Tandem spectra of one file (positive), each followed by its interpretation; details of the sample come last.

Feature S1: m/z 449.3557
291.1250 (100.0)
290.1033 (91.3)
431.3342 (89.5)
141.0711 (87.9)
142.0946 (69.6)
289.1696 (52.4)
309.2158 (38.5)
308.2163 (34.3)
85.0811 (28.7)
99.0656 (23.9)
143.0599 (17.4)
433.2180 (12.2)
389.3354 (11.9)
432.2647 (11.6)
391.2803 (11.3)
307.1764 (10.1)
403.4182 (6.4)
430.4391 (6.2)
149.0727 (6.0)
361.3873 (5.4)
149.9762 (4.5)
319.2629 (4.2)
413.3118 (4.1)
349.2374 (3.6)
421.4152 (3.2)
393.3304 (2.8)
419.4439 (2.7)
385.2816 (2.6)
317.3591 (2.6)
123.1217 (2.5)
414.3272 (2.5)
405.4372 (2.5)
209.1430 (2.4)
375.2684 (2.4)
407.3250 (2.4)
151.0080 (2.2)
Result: Losses from the precursor: C2H4O2 to 389.3354. Low-mass fragments fit 143.0599 C9H7N2+. Eluted at 4742 s.

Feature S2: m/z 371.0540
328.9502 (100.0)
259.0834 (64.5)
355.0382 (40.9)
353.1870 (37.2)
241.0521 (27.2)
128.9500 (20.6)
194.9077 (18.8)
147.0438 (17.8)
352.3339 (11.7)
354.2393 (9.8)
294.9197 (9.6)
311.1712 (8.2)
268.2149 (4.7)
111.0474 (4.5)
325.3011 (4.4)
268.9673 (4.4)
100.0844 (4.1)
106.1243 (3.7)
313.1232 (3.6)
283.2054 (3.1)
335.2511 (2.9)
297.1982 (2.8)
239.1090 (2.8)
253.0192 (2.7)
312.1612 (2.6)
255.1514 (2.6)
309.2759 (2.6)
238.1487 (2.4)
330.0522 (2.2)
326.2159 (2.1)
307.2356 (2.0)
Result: Likely metal adduct ion. A better scan would help confirm this. Eluted at 4749 s.

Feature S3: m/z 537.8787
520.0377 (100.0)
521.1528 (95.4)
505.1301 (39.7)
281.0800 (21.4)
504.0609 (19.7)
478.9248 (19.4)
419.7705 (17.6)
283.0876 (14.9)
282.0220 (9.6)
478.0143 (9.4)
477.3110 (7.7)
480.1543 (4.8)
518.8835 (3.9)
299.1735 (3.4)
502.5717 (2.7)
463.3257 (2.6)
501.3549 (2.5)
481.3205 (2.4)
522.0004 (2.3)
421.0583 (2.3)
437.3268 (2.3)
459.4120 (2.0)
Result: Likely inorganic or metal-containing ion. A better scan would help confirm this. Eluted at 4753 s.

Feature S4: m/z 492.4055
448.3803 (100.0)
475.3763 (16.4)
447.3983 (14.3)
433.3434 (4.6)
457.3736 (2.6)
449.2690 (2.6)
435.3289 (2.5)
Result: Candidate ion formulas, none certain: C30H54NO4+ 0.57. If C30H54NO4+: assigned ions: 475.3763 C30H51O4+, 448.3803 C28H50NO3+. Eluted at 4758 s.

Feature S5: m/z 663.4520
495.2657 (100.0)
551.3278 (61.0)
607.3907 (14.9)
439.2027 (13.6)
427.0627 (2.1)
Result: Likely Tris(2,4-di-tert-butylphenyl)phosphate, CC(C)(C)c1ccc(OP(=O)(Oc2ccc(C(C)(C)C)cc2C(C)(C)C)Oc2ccc(C(C)(C)C)cc2C(C)(C)C)c(C(C)(C)C)c1 (C42H63O4P, [M+H]+). Likely class: Organic phosphoric acids and derivatives. Eluted at 4774 s.
Annotated peaks: m/z 607.3907 C38H56O4P+ loss of C4H8; m/z 551.3278 C34H48O4P+ loss of C8H16; m/z 495.2657 C30H40O4P+ loss of C12H24; m/z 439.2027 C26H32O4P+
Chance of each structure for C42H63O4P [M+H]+: Tris(2,4-di-tert-butylphenyl)phosphate, CC(C)(C)c1ccc(OP(=O)(Oc2ccc(C(C)(C)C)cc2C(C)(C)C)Oc2ccc(C(C)(C)C)cc2C(C)(C)C)c(C(C)(C)C)c1 0.80; tris(3,5-ditert-butylphenyl) phosphate, CC(C)(C)c1cc(OP(=O)(Oc2cc(C(C)(C)C)cc(C(C)(C)C)c2)Oc2cc(C(C)(C)C)cc(C(C)(C)C)c2)cc(C(C)(C)C)c1 0.04; something else 0.16

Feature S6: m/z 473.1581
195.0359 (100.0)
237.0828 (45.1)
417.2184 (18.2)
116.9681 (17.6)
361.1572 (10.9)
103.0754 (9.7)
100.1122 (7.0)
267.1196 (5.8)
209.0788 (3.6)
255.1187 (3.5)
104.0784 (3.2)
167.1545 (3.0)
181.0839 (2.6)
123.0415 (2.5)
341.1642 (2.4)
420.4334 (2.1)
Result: Low-mass fragments fit 103.0754 C5H11O2+, 100.1122 C6H14N+. Eluted at 4778 s.

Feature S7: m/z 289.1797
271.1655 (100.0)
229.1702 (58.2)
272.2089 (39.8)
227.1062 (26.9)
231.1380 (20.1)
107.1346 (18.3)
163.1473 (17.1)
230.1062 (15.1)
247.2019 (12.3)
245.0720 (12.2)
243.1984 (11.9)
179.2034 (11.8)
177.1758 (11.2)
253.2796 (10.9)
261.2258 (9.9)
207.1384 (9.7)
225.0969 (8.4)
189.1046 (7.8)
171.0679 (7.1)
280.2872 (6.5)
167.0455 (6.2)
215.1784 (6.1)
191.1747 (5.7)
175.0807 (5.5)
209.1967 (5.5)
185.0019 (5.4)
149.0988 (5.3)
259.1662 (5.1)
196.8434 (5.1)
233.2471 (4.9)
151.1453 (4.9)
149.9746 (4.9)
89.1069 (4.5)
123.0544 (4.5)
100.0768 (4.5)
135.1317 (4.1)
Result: Tentative composition C18H25O3+. Much of the strong signal is not assigned to this ion. Eluted at 4784 s.

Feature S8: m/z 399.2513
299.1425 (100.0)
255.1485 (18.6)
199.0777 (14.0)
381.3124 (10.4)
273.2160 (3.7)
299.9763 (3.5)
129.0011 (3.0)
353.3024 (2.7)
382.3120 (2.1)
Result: The ion is C18H40O7P+. A better scan would help confirm this. Much of the strong signal is not assigned to this ion. Eluted at 4786 s.

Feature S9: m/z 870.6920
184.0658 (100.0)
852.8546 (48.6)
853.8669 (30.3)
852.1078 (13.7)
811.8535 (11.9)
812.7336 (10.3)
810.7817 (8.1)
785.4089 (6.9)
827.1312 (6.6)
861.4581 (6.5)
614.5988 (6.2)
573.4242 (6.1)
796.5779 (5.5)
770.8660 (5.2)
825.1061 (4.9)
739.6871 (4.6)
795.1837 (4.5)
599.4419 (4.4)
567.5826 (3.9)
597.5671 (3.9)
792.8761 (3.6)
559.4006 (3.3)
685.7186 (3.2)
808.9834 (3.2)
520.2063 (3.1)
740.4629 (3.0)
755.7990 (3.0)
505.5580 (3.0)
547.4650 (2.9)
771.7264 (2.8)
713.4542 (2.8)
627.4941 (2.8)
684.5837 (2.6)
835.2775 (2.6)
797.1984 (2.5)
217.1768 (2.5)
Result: Tentative composition C50H97NO8P+. Eluted at 4787 s.

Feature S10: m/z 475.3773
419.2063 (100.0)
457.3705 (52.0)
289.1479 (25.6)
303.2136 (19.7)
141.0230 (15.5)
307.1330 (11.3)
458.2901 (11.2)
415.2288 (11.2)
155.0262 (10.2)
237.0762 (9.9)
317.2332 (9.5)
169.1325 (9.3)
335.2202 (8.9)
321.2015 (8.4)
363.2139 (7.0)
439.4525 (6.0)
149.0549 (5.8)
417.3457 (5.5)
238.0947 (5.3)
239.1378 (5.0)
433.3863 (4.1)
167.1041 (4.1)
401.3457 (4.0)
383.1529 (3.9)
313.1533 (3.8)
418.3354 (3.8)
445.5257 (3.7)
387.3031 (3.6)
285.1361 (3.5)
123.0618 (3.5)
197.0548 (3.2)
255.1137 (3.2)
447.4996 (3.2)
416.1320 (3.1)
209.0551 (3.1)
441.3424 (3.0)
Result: Tentative composition C30H51O4+. Much of the strong signal is not assigned to this ion. Eluted at 4790 s.

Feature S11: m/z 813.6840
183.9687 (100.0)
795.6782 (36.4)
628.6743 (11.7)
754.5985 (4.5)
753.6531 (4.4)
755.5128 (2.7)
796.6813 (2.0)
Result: Tentative composition C47H94N2O6P+. A better scan would help confirm this. Eluted at 4794 s.

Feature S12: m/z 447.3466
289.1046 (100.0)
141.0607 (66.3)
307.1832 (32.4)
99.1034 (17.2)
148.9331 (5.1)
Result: Tentative composition C28H47O4+. A better scan would help confirm this. Much of the strong signal is not assigned to this ion. Eluted at 4800 s.

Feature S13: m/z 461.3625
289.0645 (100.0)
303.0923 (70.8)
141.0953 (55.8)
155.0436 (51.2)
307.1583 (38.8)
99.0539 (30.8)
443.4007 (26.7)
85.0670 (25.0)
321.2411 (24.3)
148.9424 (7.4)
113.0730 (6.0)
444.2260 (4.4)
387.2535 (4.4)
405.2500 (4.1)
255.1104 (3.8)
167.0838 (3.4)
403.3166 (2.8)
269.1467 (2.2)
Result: The ion is C29H49O4+. A better scan would help confirm this. Much of the strong signal is not assigned to this ion. Eluted at 4800 s.

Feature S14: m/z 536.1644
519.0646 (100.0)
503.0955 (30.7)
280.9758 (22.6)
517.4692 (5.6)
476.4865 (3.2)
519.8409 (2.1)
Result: Likely siloxane background ion. A better scan would help confirm this. Eluted at 4807 s.

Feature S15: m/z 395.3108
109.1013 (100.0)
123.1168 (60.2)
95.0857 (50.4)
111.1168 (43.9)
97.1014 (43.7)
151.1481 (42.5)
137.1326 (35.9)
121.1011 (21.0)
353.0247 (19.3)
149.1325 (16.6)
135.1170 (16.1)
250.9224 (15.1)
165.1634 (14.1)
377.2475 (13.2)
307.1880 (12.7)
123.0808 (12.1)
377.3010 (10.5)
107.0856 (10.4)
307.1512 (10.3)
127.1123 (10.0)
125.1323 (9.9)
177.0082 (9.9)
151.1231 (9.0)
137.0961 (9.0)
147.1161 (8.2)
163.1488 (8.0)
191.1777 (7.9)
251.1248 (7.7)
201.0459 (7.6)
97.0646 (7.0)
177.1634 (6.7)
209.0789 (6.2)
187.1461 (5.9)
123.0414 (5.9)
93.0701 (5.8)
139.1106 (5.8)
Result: Losses from the precursor: H2O to 377.3010. Low-mass fragments fit 165.1634 C12H21+, 163.1488 C12H19+, 151.1481 C11H19+, 151.1231 C9H15N2+, 149.1325 C11H17+, 137.1326 C10H17+, 137.0961 C9H13O+, 135.1170 C10H15+, 127.1123 C8H15O+, 125.1323 C9H17+, 123.1168 C9H15+, 123.0808 C8H11O+, 121.1011 C9H13+, 111.1168 C8H15+, 109.1013 C8H13+, 107.0856 C8H11+, 97.1014 C7H13+, 97.0646 C6H9O+, 95.0857 C7H11+, 93.0701 C7H9+. Candidate ion formulas, none certain: C19H43N2O6+ 0.30. Eluted at 4818 s.

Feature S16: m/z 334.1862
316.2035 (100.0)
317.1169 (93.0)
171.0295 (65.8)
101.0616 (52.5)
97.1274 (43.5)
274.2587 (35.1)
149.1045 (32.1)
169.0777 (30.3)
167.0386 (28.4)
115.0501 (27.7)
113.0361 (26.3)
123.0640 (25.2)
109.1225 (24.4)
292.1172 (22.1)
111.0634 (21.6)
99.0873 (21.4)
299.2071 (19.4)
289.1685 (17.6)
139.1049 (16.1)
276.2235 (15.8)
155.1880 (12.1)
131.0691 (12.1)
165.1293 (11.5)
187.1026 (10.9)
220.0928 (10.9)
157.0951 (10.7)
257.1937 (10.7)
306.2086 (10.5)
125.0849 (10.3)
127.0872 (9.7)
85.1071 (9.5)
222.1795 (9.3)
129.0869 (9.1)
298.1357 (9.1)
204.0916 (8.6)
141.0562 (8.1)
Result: Low-mass fragments fit 127.0872 C6H11N2O+, 115.0501 C4H7N2O2+. Eluted at 4827 s.

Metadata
Species: Mus musculus
Mass spectrometer: LTQ Orbitrap Velos Pro
Treatment: mock inoculation (PBS)
Method: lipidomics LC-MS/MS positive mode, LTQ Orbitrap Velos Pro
Material: lung
Time: 1 days
Data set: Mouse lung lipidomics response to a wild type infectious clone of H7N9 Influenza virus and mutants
